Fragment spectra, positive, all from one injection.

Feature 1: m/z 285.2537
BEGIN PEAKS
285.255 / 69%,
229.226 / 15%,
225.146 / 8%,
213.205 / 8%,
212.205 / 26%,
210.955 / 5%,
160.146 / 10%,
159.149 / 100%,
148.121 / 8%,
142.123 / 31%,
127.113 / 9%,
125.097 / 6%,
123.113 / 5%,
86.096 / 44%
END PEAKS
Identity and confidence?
Low-mass fragments fit 159.149 C8H19N2O+, 142.123 C8H16NO+, 86.096 C5H12N+. Candidate ion formulas, none certain: C16H33N2O2+ (score 0.21, explains 33%). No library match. Observed at 4.4 min.

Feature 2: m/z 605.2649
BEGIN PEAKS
605.268 / 100% (C34H38FN2O7+ precursor),
603.335 / 10%,
480.126 / 15%,
467.200 / 9%,
466.202 / 49%,
441.223 / 21% (C30H30FO2+),
440.224 / 96%,
422.211 / 16% (C29H28NO2+),
306.126 / 15% (C17H19FO4+•),
276.114 / 8%,
250.103 / 27%,
177.113 / 8%,
124.084 / 10%,
89.059 / 8%
END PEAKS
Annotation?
Ion formula probably C34H38FN2O7+. This scan alone may not settle the call. Observed at 4.5 min.
Candidates for C34H37FN2O7 [M+H]+, with the chance of each: COc1cc(O)ccc1NC(=O)c1c(-c2ccccc2)c(-c2ccc(F)cc2)n(CCC(O)CC(O)CC(=O)O)c1C(C)C 0.18; CC(C)c1c(C(=O)Nc2ccc(CO)c(O)c2)c(-c2ccccc2)c(-c2ccc(F)cc2)n1CCC(O)CC(O)CC(=O)O (in silico) 0.07; not listed 0.75

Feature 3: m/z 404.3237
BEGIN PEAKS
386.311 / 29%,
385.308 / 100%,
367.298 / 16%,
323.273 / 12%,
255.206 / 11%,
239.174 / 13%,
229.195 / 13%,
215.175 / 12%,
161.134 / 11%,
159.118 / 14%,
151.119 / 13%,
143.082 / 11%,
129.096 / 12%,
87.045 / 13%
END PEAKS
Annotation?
Ion formula probably C26H43O3+. The selected precursor is its M+1 isotope peak. Observed at 4.6 min.

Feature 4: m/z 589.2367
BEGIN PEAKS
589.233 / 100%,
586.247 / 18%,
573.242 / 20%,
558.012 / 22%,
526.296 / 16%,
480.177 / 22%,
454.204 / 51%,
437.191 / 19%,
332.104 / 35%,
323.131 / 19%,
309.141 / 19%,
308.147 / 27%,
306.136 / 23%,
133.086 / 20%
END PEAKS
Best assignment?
Candidate ion formulas, none certain: C27H38N2NaO11+ (score 0.12, explains 61%). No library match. Observed at 4.6 min.

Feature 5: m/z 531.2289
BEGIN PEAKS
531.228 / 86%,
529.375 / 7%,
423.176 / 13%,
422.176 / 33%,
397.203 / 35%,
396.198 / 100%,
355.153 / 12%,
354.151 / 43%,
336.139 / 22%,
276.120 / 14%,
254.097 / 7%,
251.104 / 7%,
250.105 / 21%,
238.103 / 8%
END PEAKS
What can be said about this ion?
Ion formula probably C31H32FN2O5+. Observed at 4.7 min.

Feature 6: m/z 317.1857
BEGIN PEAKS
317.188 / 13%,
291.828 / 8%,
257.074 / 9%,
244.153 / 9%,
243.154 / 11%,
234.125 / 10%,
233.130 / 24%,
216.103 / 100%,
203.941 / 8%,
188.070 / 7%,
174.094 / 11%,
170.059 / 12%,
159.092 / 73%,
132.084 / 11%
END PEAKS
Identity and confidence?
Likely formula C18H24N2O3 ([M+H]+, ion C18H25N2O3+). Observed at 4.7 min.

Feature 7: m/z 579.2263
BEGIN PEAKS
579.225 / 100% (C33H33FN2NaO5+ precursor),
577.333 / 15%,
576.374 / 13%,
491.208 / 10%,
451.215 / 7% (C28H29FN2NaO+),
297.123 / 12% (C17H17N2O3+),
259.163 / 9%,
240.173 / 6%,
207.101 / 7% (C12H15O3+),
197.121 / 11% (C11H16FNO+•),
188.099 / 8% (C13H13F+•),
157.082 / 6%,
131.086 / 6%,
89.060 / 7%
END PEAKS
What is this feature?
Likely formula C33H33FN2O5 ([M+Na]+, ion C33H33FN2NaO5+). Another ion of the same compound would help confirm this. Observed at 4.8 min.

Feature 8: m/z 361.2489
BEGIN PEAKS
361.249 / 100% (C21H33N2O3+ precursor),
209.139 / 10%,
208.134 / 95% (C12H18NO2+),
180.137 / 5% (C11H18NO+),
166.123 / 33% (C10H16NO+)
END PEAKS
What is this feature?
Likely formula C21H32N2O3 ([M+H]+, ion C21H33N2O3+). Observed at 4.8 min.
Candidates for C21H32N2O3 [M+H]+, with the chance of each: O=C(CN1CC2(CCCCC2)CC1=O)CN1CC2(CCCCC2)CC1=O (in silico) 0.13; not listed 0.87

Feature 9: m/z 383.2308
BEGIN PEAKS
383.231 / 100% (C21H32N2NaO3+ precursor),
381.311 / 4%,
381.238 / 2%,
367.328 / 3%,
366.263 / 2%,
365.323 / 2%,
365.256 / 3%,
365.217 / 2%,
363.302 / 10%,
346.271 / 2%,
321.170 / 2%,
261.149 / 2% (C16H21O3+),
172.145 / 5%,
171.138 / 32% (C10H19O2+)
END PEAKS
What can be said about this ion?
Ion formula probably C21H32N2NaO3+. Another ion of the same compound would help confirm this. Observed at 4.9 min.

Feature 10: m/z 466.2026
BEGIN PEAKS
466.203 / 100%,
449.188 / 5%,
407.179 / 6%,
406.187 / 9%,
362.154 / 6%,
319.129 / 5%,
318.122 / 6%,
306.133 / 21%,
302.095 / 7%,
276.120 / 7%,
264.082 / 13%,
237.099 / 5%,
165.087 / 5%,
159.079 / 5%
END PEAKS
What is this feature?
Ion formula C27H29FNO5+; adduct and structure open. This scan alone may not settle the call. Observed at 5.1 min.

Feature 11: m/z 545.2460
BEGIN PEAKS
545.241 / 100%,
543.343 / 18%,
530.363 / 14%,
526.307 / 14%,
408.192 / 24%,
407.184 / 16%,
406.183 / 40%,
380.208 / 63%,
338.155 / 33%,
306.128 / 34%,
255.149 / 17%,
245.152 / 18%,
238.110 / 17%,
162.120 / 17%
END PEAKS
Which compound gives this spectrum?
No formula scored well. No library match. Observed at 5.2 min.

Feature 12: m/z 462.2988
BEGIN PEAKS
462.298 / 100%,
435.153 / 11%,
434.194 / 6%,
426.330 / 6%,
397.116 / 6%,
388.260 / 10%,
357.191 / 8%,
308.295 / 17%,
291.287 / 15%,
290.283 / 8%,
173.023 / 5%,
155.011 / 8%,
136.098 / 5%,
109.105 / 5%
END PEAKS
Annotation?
Ion formula probably C23H45NO6P+. This spectrum alone may not be enough to confirm it. Observed at 5.8 min.

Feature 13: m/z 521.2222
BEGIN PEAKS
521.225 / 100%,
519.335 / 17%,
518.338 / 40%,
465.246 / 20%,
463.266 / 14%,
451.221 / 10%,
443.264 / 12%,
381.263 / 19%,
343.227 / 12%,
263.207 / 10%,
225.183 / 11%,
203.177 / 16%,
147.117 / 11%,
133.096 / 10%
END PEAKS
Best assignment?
No formula scored well. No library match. Observed at 5.9 min.

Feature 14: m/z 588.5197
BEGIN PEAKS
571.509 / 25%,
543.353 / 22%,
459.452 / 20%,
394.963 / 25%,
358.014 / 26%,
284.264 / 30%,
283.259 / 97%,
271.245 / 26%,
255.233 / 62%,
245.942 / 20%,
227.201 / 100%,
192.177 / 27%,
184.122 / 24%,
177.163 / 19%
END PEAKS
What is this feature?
Ion formula probably C34H70NO6+. Observed at 10.3 min.

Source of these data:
Organism: Homo sapiens
MS platform: maXis impact HD
Sample: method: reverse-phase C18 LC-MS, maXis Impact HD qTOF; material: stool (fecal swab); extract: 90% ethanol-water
Study: American Gut Phase 1 - Metabolomics
Tags: human, stool, fecal, metabolome
